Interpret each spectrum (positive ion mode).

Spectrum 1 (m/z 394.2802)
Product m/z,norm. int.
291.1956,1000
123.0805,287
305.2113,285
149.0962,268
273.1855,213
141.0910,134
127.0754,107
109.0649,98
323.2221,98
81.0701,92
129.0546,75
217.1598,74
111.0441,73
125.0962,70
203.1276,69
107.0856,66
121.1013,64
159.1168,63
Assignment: Ion formula probably C19H40NO7+. This ion alone may not settle the call. Estimated probability 0.67. RT 6.8 min.
Annotated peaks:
- 323.2221 = C19H31O4+ (H9NO3 lost)
- 305.2113 = C19H29O3+ (H11NO4 lost)
- 291.1956 = C18H27O3+
- 203.1276 = C10H19O4+
- 159.1168 = C12H15+
- 149.0962 = C10H13O+
- 141.0910 = C8H13O2+
- 127.0754 = C7H11O2+
- 125.0962 = C8H13O+
- 123.0805 = C8H11O+
- 121.1013 = C9H13+
- 111.0441 = C6H7O2+
- 109.0649 = C7H9O+
- 107.0856 = C8H11+
- 81.0701 = C6H9+

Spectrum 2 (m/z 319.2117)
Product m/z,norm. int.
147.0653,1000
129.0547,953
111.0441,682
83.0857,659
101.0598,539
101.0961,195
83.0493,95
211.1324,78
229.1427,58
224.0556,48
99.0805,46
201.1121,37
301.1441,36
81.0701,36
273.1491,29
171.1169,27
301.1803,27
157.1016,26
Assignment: Tentatively 6-O-(4-hydroxybutyl) 1-O-(6-hydroxyhexyl) hexanedioate, O=C(CCCCC(=O)OCCCCCCO)OCCCCO or a related isomer (C16H30O6, [M+H]+). Estimated probability 0.50. RT 6.8 min.
Annotated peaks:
- 229.1427 = C12H21O4+ (C4H10O2 lost)
- 147.0653 = C6H11O4+
- 111.0441 = C6H7O2+
- 101.0961 = C6H13O+
- 101.0598 = C5H9O2+
- 99.0805 = C6H11O+
- 83.0857 = C6H11+
- 83.0493 = C5H7O+
Chance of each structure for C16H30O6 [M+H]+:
- 6-O-(4-hydroxybutyl) 1-O-(6-hydroxyhexyl) hexanedioate, O=C(CCCCC(=O)OCCCCCCO)OCCCCO: 11%
- something else: 89%

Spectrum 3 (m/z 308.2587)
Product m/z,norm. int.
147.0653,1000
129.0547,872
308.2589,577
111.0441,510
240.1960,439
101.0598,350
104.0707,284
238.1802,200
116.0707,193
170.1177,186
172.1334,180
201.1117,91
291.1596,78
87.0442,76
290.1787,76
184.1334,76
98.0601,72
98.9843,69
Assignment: The ion is C19H34NO2+. This scan alone may not settle the call. Estimated probability 0.98. RT 6.8 min.
Annotated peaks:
- 308.2589 = precursor
- 240.1960 = C14H26NO2+ (C5H8 lost)
- 238.1802 = C14H24NO2+ (C5H10 lost)
- 184.1334 = C10H18NO2+
- 172.1334 = C9H18NO2+
- 170.1177 = C9H16NO2+
- 116.0707 = C5H10NO2+
- 111.0441 = C6H7O2+
- 104.0707 = C4H10NO2+
- 101.0598 = C5H9O2+
- 98.0601 = C5H8NO+
- 87.0442 = C4H7O2+

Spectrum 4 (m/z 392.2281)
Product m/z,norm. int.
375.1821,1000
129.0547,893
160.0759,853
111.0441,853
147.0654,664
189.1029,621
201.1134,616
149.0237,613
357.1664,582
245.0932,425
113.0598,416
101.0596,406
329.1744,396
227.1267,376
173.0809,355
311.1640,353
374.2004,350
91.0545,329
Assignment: Ion formula probably C18H34NO8+. Estimated probability 0.82. RT 6.9 min.
Annotated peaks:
- 173.0809 = C8H13O4+
- 160.0759 = C10H10NO+
- 149.0237 = C8H5O3+
- 147.0654 = C6H11O4+
- 113.0598 = C6H9O2+
- 111.0441 = C6H7O2+
- 101.0596 = C5H9O2+
- 91.0545 = C7H7+

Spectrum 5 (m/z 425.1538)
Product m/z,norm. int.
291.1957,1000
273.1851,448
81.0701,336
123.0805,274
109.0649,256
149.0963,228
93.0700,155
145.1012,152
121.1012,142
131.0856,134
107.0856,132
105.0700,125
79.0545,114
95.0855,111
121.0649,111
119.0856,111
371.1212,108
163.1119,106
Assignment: Neutral losses: 3 H2O to 371.1212. Low-mass fragments fit 163.1119 C11H15O+, 149.0963 C10H13O+, 145.1012 C11H13+, 131.0856 C10H11+, 123.0805 C8H11O+, 121.1012 C9H13+, 121.0649 C8H9O+, 119.0856 C9H11+, 109.0649 C7H9O+, 107.0856 C8H11+, 105.0700 C8H9+, 95.0855 C7H11+, 93.0700 C7H9+, 81.0701 C6H9+, 79.0545 C6H7+. Formula: undetermined. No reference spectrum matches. RT 6.9 min.

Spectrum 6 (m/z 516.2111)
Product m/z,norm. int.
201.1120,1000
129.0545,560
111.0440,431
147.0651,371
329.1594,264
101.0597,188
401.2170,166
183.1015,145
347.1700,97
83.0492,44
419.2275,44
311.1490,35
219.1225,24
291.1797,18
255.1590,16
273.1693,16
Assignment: Likely formula C20H34O12S ([M+NH4]+, ion C20H38NO12S+). Estimated probability 0.78. RT 6.9 min.
Annotated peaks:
- 419.2275 = C20H35O9+ (H3NO3S lost)
- 347.1700 = C16H27O8+
- 329.1594 = C16H25O7+
- 201.1120 = C10H17O4+
- 183.1015 = C10H15O3+
- 147.0651 = C6H11O4+
- 111.0440 = C6H7O2+
- 101.0597 = C5H9O2+
- 83.0492 = C5H7O+

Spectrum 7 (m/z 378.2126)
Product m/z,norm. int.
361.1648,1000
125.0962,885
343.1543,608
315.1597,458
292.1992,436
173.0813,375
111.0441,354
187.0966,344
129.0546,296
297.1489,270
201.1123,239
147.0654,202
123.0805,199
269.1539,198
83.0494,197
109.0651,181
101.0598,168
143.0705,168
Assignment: Likely formula C17H28O8 ([M+NH4]+, ion C17H32NO8+). Likely class: Carboxylic acids and derivatives. Estimated probability 0.93. RT 7.0 min.
Annotated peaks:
- 201.1123 = C10H17O4+
- 187.0966 = C9H15O4+
- 173.0813 = C8H13O4+
- 147.0654 = C6H11O4+
- 143.0705 = C7H11O3+
- 125.0962 = C8H13O+
- 123.0805 = C8H11O+
- 111.0441 = C6H7O2+
- 109.0651 = C7H9O+
- 101.0598 = C5H9O2+
- 83.0494 = C5H7O+

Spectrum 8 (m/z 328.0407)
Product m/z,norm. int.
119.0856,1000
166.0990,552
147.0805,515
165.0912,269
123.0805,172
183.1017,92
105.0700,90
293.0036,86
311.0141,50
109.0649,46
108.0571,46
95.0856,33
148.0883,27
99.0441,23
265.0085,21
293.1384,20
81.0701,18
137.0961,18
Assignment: Low-mass fragments fit 123.0805 C8H11O+, 119.0856 C9H11+, 105.0700 C8H9+. Candidate ion formulas, none certain: C14H15ClNO4S+ 0.38. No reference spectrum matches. RT 7.0 min.

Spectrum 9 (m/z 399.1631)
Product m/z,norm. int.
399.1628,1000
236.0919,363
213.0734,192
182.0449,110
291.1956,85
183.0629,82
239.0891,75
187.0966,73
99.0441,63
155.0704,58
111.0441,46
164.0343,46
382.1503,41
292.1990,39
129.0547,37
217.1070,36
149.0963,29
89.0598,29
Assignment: Likely formula C17H28O9 ([M+Na]+, ion C17H28NaO9+). RT 7.0 min.

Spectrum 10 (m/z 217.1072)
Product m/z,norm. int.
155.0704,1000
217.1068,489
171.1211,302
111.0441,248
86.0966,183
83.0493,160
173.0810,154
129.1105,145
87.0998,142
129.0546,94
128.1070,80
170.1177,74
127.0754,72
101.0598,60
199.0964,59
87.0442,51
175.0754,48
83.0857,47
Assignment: Low-mass fragments fit 173.0810 C8H13O4+, 155.0704 C8H11O3+, 127.0754 C7H11O2+, 111.0441 C6H7O2+, 101.0598 C5H9O2+, 87.0442 C4H7O2+, 86.0966 C5H12N+, 83.0493 C5H7O+. Possible markers: 86.0966 (leucine or isoleucine immonium). Formula: undetermined. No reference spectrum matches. RT 7.1 min.

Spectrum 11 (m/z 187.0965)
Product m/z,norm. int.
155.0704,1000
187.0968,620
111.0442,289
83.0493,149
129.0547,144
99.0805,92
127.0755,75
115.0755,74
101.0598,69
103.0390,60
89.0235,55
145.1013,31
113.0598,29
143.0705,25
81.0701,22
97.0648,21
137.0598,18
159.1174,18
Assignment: Likely formula C9H14O4 ([M+H]+, ion C9H15O4+). Estimated probability 0.75. RT 7.1 min.
Annotated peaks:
- 187.0968 = precursor
- 155.0704 = C8H11O3+ (CH4O lost)
- 127.0755 = C7H11O2+ (C2H4O2 lost)
- 115.0755 = C6H11O2+ (C3H4O2 lost)
- 111.0442 = C6H7O2+ (C3H8O2 lost)
- 103.0390 = C4H7O3+ (C5H8O lost)
- 101.0598 = C5H9O2+ (C4H6O2 lost)
- 99.0805 = C6H11O+ (C3H4O3 lost)
- 89.0235 = C3H5O3+ (C6H10O lost)
- 83.0493 = C5H7O+

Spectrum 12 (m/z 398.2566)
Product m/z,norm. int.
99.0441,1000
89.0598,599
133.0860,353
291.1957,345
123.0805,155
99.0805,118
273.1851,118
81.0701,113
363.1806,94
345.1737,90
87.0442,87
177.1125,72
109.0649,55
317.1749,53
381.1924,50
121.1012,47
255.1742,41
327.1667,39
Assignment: Low-mass fragments fit 133.0860 C6H13O3+, 123.0805 C8H11O+, 109.0649 C7H9O+, 99.0805 C6H11O+, 99.0441 C5H7O2+, 89.0598 C4H9O2+, 87.0442 C4H7O2+, 81.0701 C6H9+. Possible markers: 133.0860 (polyethylene glycol unit), 89.0598 (polyethylene glycol unit). Formula: undetermined. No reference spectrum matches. RT 7.1 min.

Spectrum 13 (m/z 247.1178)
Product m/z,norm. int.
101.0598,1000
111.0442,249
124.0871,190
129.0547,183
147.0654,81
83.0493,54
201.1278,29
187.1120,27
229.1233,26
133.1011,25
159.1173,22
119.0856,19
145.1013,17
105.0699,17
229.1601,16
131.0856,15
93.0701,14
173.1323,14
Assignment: Ion formula probably C11H19O6+. Estimated probability 0.67. RT 7.1 min.
Annotated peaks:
- 147.0654 = C6H11O4+
- 111.0442 = C6H7O2+
- 101.0598 = C5H9O2+
- 83.0493 = C5H7O+

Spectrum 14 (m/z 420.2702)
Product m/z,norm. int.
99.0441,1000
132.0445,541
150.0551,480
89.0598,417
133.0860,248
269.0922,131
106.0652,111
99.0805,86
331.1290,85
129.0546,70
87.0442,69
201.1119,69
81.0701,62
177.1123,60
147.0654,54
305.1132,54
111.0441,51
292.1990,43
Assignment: Low-mass fragments fit 147.0654 C6H11O4+, 133.0860 C6H13O3+, 111.0441 C6H7O2+, 106.0652 C7H8N+, 99.0805 C6H11O+, 99.0441 C5H7O2+, 89.0598 C4H9O2+, 87.0442 C4H7O2+, 81.0701 C6H9+. Possible markers: 133.0860 (polyethylene glycol unit), 89.0598 (polyethylene glycol unit). Formula: undetermined. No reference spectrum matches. RT 7.1 min.

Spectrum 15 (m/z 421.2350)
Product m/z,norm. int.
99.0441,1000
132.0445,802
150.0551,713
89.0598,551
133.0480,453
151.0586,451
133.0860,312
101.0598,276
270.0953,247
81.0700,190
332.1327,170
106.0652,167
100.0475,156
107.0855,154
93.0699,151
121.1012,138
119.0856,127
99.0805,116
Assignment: Low-mass fragments fit 133.0860 C6H13O3+, 121.1012 C9H13+, 119.0856 C9H11+, 107.0855 C8H11+, 106.0652 C7H8N+, 101.0598 C5H9O2+, 99.0805 C6H11O+, 99.0441 C5H7O2+, 93.0699 C7H9+, 89.0598 C4H9O2+, 81.0700 C6H9+. Possible markers: 133.0860 (polyethylene glycol unit), 89.0598 (polyethylene glycol unit). Formula: undetermined. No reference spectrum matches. RT 7.1 min.

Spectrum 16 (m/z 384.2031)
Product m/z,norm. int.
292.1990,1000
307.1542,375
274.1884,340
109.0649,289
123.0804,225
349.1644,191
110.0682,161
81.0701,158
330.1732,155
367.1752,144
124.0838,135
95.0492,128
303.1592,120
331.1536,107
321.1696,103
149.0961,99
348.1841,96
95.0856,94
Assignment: Likely formula C19H26O7 ([M+NH4]+, ion C19H30NO7+). This scan alone may not settle the call. Estimated probability 0.73. RT 7.1 min.
Annotated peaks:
- 367.1752 = C19H27O7+ (NH3 lost)
- 349.1644 = C19H25O6+ (H2O + NH3 lost)
- 331.1536 = C19H23O5+ (2 H2O + NH3 lost)
- 321.1696 = C18H25O5+ (CH5NO2 lost)
- 307.1542 = C17H23O5+ (C2H7NO2 lost)
- 303.1592 = C18H23O4+ (CH7NO3 lost)
- 149.0961 = C10H13O+
- 123.0804 = C8H11O+
- 109.0649 = C7H9O+
- 95.0856 = C7H11+
- 95.0492 = C6H7O+
- 81.0701 = C6H9+

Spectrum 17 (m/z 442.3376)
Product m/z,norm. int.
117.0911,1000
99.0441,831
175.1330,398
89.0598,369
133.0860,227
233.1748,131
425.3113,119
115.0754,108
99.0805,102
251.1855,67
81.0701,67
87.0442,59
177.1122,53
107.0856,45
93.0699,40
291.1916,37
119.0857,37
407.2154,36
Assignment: Tentatively PPG (7), CC(O)COC(C)COC(C)COC(C)COC(C)COC(C)COC(C)CO or a related isomer (C21H44O8, [M+NH4]+). Estimated probability 0.56. RT 7.2 min.
Annotated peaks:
- 425.3113 = C21H45O8+ (NH3 lost)
- 251.1855 = C12H27O5+
- 233.1748 = C12H25O4+
- 177.1122 = C8H17O4+
- 175.1330 = C9H19O3+
- 133.0860 = C6H13O3+
- 117.0911 = C6H13O2+
- 115.0754 = C6H11O2+
- 107.0856 = C8H11+
- 99.0805 = C6H11O+
- 99.0441 = C5H7O2+
- 93.0699 = C7H9+
- 89.0598 = C4H9O2+
- 87.0442 = C4H7O2+
- 81.0701 = C6H9+

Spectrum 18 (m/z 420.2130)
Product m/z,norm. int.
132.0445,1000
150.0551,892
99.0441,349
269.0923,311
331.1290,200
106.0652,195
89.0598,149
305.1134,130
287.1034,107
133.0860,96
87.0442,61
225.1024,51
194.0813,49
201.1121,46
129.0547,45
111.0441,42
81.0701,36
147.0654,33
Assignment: Candidate ion formulas, none certain: C21H30N3O6+ 0.74. Top candidate: [M+H]+ of C21H29N3O6. Assuming C21H30N3O6+: peaks explained: 331.1290 C17H19N2O5+, 305.1134 C15H17N2O5+, 287.1034 C15H15N2O4+, 225.1024 C14H13N2O+, 201.1121 C10H17O4+, 194.0813 C10H12NO3+, 150.0551 C8H8NO2+, 132.0445 C8H6NO+, 111.0441 C6H7O2+, 106.0652 C7H8N+, 99.0441 C5H7O2+, 87.0442 C4H7O2+. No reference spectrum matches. RT 7.2 min.

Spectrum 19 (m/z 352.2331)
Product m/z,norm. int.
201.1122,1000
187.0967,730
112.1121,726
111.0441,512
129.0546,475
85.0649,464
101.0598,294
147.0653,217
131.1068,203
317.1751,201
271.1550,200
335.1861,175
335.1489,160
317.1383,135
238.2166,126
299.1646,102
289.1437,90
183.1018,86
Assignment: The ion is C16H34NO7+. Estimated probability 0.91. RT 7.2 min.
Annotated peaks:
- 271.1550 = C14H23O5+ (C2H11NO2 lost)
- 238.2166 = C15H28NO+
- 187.0967 = C9H15O4+
- 183.1018 = C10H15O3+
- 147.0653 = C6H11O4+
- 131.1068 = C7H15O2+
- 111.0441 = C6H7O2+
- 101.0598 = C5H9O2+
- 85.0649 = C5H9O+

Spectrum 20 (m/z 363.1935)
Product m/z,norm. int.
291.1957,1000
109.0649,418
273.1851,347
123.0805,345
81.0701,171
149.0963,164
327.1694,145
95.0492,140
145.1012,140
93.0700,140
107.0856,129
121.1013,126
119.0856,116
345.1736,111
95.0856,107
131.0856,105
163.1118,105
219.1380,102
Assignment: Low-mass fragments fit 163.1118 C11H15O+, 149.0963 C10H13O+, 145.1012 C11H13+, 131.0856 C10H11+, 123.0805 C8H11O+, 121.1013 C9H13+, 119.0856 C9H11+, 109.0649 C7H9O+, 107.0856 C8H11+, 95.0856 C7H11+, 95.0492 C6H7O+, 93.0700 C7H9+, 81.0701 C6H9+. Candidate ion formulas, none certain: C22H28NaO3+ 0.14; C19H32KO4+ 0.12. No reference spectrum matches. RT 7.2 min.

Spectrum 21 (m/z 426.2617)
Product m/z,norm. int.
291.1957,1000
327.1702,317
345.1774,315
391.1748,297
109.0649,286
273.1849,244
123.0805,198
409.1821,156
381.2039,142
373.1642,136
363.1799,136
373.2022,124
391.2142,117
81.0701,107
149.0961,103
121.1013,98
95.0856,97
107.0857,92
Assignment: Neutral losses: C2H7N to 381.2039. Low-mass fragments fit 149.0961 C10H13O+, 123.0805 C8H11O+, 121.1013 C9H13+, 109.0649 C7H9O+, 107.0857 C8H11+, 95.0856 C7H11+, 81.0701 C6H9+. Formula: undetermined. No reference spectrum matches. RT 7.2 min.

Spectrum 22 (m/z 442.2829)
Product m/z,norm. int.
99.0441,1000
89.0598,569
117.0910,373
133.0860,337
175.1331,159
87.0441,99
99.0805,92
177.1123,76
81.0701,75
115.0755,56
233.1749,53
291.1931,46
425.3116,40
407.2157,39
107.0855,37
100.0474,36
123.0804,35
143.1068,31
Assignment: Low-mass fragments fit 133.0860 C6H13O3+, 117.0910 C6H13O2+, 115.0755 C6H11O2+, 99.0805 C6H11O+, 99.0441 C5H7O2+, 89.0598 C4H9O2+, 87.0441 C4H7O2+, 81.0701 C6H9+. Possible markers: 133.0860 (polyethylene glycol unit), 89.0598 (polyethylene glycol unit). Candidate ion formulas, none certain: C20H44NO7S+ 0.11. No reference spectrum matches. RT 7.2 min.

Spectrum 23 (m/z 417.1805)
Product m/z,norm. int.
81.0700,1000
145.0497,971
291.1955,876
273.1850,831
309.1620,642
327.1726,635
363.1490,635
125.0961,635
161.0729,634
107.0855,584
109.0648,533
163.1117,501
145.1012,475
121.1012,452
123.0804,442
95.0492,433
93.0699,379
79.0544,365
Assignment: Neutral losses: 3 H2O to 363.1490. Low-mass fragments fit 163.1117 C11H15O+, 145.1012 C11H13+, 145.0497 C6H9O4+, 125.0961 C8H13O+, 123.0804 C8H11O+, 121.1012 C9H13+, 109.0648 C7H9O+, 107.0855 C8H11+, 95.0492 C6H7O+, 93.0699 C7H9+, 81.0700 C6H9+, 79.0544 C6H7+. Candidate ion formulas, none certain: C21H31NaO5P+ 0.09. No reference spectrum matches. RT 7.2 min.

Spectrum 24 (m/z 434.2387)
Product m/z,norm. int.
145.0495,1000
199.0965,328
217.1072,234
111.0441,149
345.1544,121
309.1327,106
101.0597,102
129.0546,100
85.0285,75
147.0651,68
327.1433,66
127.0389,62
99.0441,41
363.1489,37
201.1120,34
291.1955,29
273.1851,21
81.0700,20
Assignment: Likely formula C20H32O9 ([M+NH4]+, ion C20H36NO9+). Estimated probability 0.87. RT 7.2 min.
Annotated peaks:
- 345.1544 = C16H25O8+ (C4H11NO lost)
- 217.1072 = C10H17O5+
- 199.0965 = C10H15O4+
- 147.0651 = C6H11O4+
- 145.0495 = C6H9O4+
- 127.0389 = C6H7O3+
- 111.0441 = C6H7O2+
- 101.0597 = C5H9O2+
- 99.0441 = C5H7O2+
- 85.0285 = C4H5O2+

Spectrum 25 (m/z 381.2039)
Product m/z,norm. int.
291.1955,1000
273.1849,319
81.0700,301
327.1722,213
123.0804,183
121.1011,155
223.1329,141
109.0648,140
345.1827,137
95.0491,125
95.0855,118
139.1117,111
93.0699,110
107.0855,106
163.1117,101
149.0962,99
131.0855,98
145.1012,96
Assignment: Neutral losses: 2 H2O to 345.1827, 3 H2O to 327.1722. Low-mass fragments fit 163.1117 C11H15O+, 149.0962 C10H13O+, 145.1012 C11H13+, 139.1117 C9H15O+, 131.0855 C10H11+, 123.0804 C8H11O+, 121.1011 C9H13+, 109.0648 C7H9O+, 107.0855 C8H11+, 95.0855 C7H11+, 95.0491 C6H7O+, 93.0699 C7H9+, 81.0700 C6H9+. Candidate ion formulas, none certain: C22H30NaO4+ 0.14. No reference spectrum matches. RT 7.3 min.

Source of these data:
Source given for the study: environmental samples
Acquired on: Q Exactive
Study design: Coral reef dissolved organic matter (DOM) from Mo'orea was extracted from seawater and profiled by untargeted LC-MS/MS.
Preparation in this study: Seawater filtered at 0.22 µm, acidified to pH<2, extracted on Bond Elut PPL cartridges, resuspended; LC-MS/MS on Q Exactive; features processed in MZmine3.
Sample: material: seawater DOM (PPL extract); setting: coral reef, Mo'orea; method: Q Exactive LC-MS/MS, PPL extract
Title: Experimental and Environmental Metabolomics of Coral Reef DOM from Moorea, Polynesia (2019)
